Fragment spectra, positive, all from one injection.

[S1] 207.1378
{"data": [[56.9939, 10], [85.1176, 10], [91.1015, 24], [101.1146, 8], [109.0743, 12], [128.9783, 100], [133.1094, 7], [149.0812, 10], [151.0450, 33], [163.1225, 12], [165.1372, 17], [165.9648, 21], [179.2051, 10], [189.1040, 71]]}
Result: Ion formula probably C13H19O2+. This scan alone may not settle the call. Much of the strong signal is not assigned to this ion. RT 899 s.

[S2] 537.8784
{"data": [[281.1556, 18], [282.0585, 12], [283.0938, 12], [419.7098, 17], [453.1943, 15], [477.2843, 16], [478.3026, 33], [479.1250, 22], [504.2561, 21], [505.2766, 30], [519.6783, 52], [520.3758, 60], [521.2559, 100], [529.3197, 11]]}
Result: Reads as inorganic or metal-containing ion. This scan alone may not settle the call. RT 875 s.

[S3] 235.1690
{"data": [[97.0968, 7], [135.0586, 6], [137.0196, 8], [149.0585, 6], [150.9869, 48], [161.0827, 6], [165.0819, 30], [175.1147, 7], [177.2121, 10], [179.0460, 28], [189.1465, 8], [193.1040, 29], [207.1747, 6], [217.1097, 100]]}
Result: The ion is C15H23O2+. This scan alone may not settle the call. Much of the strong signal is not assigned to this ion. RT 897 s.

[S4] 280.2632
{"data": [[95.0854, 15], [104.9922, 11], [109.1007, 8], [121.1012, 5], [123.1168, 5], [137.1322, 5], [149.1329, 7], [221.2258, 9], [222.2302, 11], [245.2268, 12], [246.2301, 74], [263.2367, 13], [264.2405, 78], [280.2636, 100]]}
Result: The ion is C18H34NO+. Much of the strong signal is not assigned to this ion. RT 875 s.

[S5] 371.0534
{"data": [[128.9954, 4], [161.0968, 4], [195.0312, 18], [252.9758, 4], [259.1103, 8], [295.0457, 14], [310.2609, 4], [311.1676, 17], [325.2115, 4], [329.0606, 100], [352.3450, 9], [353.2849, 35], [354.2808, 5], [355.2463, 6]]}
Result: Reads as metal adduct ion. This scan alone may not settle the call. RT 881 s.

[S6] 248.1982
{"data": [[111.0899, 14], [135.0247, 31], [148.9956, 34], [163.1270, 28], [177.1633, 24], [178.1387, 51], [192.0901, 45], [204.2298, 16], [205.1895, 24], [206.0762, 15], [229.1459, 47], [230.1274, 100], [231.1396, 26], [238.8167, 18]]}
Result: Ion formula probably C14H27NNaO+. This ion alone may not settle the call. Much of the strong signal is not assigned to this ion. RT 872 s.

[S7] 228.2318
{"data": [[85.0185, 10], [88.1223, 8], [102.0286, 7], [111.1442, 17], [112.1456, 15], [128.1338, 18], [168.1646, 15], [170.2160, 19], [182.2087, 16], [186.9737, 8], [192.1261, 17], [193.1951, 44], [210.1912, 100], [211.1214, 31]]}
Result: Ion formula probably C14H30NO+. Much of the strong signal is not assigned to this ion. RT 861 s.

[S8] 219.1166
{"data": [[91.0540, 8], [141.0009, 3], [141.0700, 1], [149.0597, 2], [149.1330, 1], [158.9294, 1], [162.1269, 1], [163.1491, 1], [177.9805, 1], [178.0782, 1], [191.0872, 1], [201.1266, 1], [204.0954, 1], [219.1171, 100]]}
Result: Ion formula probably C17H15+. This spectrum alone may not be enough to confirm it. RT 924 s.

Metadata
Species: Homo sapiens
Instrument: LTQ Orbitrap Velos
Preparation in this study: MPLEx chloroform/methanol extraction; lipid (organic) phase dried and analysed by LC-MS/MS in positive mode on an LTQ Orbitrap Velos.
Run details: material: Calu-3 2B4 cells; method: lipidomics, positive mode; treatment: MERS-CoV expressing RFP infection; time: 24 hours
Study: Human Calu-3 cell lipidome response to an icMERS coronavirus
